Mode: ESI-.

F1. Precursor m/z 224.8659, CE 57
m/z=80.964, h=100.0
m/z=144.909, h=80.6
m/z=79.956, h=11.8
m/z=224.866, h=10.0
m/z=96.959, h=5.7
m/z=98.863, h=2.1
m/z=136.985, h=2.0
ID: Likely inorganic or metal-containing ion. Confidence 0.80. RT 123 s.

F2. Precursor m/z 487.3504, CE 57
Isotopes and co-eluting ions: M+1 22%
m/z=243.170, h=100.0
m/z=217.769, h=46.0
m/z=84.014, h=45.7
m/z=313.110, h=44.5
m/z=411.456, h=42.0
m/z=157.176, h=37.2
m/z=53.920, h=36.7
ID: The ion is C24H47N4O6-. Another ion of the same compound would help confirm this. Some main peaks are unassigned, so the spectrum may be mixed. RT 122 s.

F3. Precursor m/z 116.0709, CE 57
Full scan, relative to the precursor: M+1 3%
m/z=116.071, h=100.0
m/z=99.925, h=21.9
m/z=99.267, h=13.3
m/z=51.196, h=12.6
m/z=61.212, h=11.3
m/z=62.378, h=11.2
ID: The ion is C5H10NO2-. This scan alone may not settle the call. RT 120 s.

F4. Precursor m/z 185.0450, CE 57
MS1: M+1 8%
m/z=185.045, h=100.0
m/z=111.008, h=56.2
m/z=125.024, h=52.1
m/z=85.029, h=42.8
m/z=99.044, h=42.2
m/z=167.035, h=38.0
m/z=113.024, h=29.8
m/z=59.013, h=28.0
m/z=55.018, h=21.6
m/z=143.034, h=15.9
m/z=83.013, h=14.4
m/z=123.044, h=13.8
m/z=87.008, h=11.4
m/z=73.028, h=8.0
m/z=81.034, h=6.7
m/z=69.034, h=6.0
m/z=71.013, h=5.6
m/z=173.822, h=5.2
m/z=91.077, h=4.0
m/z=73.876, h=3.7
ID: Precursor loses H2O to 167.035, C2H2O to 143.034, C2H4O2 to 125.024, C3H2O3 to 99.044. Best ion formula, uncertain: C8H9O5-. The call may need more than this one scan. Confidence 0.53. RT 123 s.

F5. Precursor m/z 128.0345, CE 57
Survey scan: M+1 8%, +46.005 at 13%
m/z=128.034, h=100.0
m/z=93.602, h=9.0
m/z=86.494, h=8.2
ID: Best ion formula, uncertain: C5H6NO3-. This scan alone may not settle the call. RT 124 s.

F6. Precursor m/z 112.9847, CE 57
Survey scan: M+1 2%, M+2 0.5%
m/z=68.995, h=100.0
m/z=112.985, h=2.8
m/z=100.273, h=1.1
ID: Precursor loses CO2 to 68.995. Likely Trifluoroacetic acid, O=C(O)C(F)(F)F (C2HF3O2, [M-H]-). This scan alone may not settle the call. Confidence 0.77. RT 124 s.
Structure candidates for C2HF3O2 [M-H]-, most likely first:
- 77% Trifluoroacetic acid, O=C(O)C(F)(F)F
- 23% something else

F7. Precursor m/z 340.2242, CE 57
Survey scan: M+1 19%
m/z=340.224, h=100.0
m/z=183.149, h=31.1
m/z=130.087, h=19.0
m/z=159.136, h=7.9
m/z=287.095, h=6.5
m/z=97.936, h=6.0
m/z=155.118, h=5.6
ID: [M-H]- of C17H31N3O4; a weak lead is Leu-Pro-Ile, CCC(C)C(NC(=O)C1CCCN1C(=O)C(N)CC(C)C)C(=O)O or something close to it. Confidence 0.50. RT 125 s.
Structure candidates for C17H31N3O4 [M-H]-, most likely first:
- 13% diprotin A, CCC(C)C(N)C(=O)N1CCCC1C(=O)NC(C(=O)O)C(C)CC
- 7% Leu-Pro-Ile, CCC(C)C(NC(=O)C1CCCN1C(=O)C(N)CC(C)C)C(=O)O
- 4% Ile-Pro-Leu, CCC(C)C(N)C(=O)N1CCCC1C(=O)NC(CC(C)C)C(=O)O
- 3% Leu-Pro-Leu, CC(C)CC(N)C(=O)N1CCCC1C(=O)NC(CC(C)C)C(=O)O
- 73% something else

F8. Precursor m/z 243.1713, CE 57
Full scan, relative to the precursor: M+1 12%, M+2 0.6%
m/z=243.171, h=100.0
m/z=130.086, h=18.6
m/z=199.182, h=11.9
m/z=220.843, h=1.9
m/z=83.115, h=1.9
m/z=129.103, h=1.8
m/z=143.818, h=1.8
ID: Precursor loses CO2 to 199.182. Fragment formulas: 199.182 C11H23N2O-, 130.086 C6H12NO2-, 129.103 C6H13N2O-. Ion C12H23N2O3-, likely [M-H]- of C12H24N2O3; structure open. Confidence 0.98. RT 124 s.
Structure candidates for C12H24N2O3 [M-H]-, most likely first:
- 30% Leucylleucine, CC(C)CC(N)C(=O)NC(CC(C)C)C(=O)O
- 13% H-Leu-Ile-OH, CCC(C)C(NC(=O)C(N)CC(C)C)C(=O)O
- 5% H-Ile-Leu-OH, CCC(C)C(N)C(=O)NC(CC(C)C)C(=O)O
- 4% Isoleucylisoleucine, CCC(C)C(N)C(=O)NC(C(=O)O)C(C)CC
- 48% something else

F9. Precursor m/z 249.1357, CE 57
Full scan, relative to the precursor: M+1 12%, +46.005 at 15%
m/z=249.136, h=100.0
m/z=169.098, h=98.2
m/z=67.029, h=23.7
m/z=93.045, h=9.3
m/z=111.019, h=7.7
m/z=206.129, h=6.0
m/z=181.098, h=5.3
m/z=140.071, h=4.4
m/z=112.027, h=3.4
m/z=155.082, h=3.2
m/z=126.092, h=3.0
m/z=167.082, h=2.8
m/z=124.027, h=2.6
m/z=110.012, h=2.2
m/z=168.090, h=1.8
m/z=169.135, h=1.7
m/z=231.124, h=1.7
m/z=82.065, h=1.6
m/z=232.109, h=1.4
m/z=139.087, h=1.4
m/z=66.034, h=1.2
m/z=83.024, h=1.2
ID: Fragment formulas: 206.129 C11H16N3O-, 181.098 C9H13N2O2-, 169.098 C8H13N2O2-, 111.019 C4H3N2O2-, 93.045 C5H5N2-, 67.029 C3H3N2-. [M-H]- of C12H18N4O2; a weak lead is Cyclo(histidyl-leucyl), CC(C)CC1NC(=O)C(Cc2cnc[nH]2)NC1=O or something close to it. Confidence 0.67. RT 120 s.
Structure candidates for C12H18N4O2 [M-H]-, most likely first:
- 67% Cyclo(histidyl-leucyl), CC(C)CC1NC(=O)C(Cc2cnc[nH]2)NC1=O
- 33% something else

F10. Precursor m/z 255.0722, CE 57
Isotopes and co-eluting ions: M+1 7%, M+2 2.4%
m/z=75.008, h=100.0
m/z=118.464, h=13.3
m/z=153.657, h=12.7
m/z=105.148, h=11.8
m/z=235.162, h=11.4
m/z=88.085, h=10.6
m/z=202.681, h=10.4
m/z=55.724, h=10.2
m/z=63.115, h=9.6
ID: Precursor loses C6H12O6 to 75.008. Best ion formula, uncertain: C8H15O9-. Confidence 0.69. RT 119 s.

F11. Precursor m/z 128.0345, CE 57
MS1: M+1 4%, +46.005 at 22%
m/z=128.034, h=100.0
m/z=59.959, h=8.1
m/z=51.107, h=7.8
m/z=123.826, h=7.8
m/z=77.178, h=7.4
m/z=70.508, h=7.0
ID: Best ion formula, uncertain: C5H6NO3-. This scan alone may not settle the call. RT 119 s.

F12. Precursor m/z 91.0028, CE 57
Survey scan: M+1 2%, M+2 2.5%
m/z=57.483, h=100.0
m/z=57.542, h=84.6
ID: Likely inorganic or metal-containing ion. This scan alone may not settle the call. Confidence 0.78. RT 119 s.

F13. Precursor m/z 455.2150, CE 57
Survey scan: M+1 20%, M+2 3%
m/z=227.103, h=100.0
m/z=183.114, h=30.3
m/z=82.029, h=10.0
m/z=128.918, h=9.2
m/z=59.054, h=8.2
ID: Best ion formula, uncertain: C20H31N4O8-. Confidence 0.81. RT 116 s.

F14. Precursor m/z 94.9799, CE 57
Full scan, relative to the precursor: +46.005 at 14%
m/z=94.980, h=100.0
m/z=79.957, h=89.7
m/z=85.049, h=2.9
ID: Likely Methanesulfonic acid, CS(=O)(=O)O (CH4O3S, [M-H]-). This scan alone may not settle the call. Confidence 0.76. RT 119 s.
Structure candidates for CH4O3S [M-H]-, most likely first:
- 76% Methanesulfonic acid, CS(=O)(=O)O
- 24% something else

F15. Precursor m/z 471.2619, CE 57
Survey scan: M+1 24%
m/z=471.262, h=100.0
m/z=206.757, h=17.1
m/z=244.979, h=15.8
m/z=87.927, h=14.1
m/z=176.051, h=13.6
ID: Best ion formula, uncertain: C25H35N4O5-. Another ion of the same compound would help confirm this. RT 122 s.

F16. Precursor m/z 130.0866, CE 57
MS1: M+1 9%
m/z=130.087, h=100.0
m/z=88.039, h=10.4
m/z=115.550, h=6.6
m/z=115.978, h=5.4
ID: Precursor loses C3H6 to 88.039. The ion is C6H12NO2-. This scan alone may not settle the call. RT 116 s.

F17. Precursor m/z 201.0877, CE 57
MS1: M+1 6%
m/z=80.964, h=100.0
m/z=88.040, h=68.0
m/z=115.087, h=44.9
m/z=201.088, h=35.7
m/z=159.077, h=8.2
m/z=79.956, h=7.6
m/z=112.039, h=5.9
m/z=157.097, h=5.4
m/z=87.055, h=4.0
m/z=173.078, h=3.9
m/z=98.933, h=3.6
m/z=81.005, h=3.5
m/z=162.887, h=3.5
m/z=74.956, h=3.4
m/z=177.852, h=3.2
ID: Precursor loses C3H2O3 to 115.087. The ion is C8H13N2O4-. Confidence 1.00. RT 117 s.

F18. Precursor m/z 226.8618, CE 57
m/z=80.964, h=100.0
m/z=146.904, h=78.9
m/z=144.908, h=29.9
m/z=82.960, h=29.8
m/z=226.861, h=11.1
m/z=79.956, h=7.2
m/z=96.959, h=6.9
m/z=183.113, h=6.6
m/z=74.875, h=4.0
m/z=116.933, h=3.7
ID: Likely inorganic or metal-containing ion. Confidence 0.80. The spectrum may be mixed. RT 124 s.

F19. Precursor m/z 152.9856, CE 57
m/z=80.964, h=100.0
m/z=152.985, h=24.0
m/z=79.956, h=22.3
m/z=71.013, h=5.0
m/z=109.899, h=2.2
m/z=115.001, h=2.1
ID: Tentatively 3-Sulfopropanoic acid, O=C(O)CCS(=O)(=O)O (C3H6O5S, [M-H]-). Confidence 0.58. RT 117 s.
Structure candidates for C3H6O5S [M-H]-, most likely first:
- 58% 3-Sulfopropanoic acid, O=C(O)CCS(=O)(=O)O
- 5% 3-hydroxy-2-oxopropane-1-sulfonic acid, O=C(CO)CS(=O)(=O)O
- 37% something else

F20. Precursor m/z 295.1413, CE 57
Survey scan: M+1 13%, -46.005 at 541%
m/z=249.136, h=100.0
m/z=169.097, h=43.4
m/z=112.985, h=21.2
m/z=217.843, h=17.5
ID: Precursor loses CH2O2 to 249.136. Best ion formula, uncertain: C13H19N4O4-. Confidence 0.73. RT 119 s.

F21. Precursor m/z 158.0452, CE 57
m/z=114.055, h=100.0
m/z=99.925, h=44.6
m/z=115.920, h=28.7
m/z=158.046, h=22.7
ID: Precursor loses CO2 to 114.055. Best ion formula, uncertain: C6H8NO4-. Possibly formed in the source. Confidence 0.80. RT 118 s.

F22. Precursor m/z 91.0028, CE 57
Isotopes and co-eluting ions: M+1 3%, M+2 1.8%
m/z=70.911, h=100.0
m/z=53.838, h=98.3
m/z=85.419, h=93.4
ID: Likely inorganic or metal-containing ion. This scan alone may not settle the call. Confidence 0.78. RT 123 s.

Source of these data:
Instrument: Thermo Q Exactive HF hybrid Orbitrap
Medium: Brain Heart Infusion
Treatment: Piroxicam
Dose: 20 µM
Run type: medium control
Material: bacterial growth medium
Dataset: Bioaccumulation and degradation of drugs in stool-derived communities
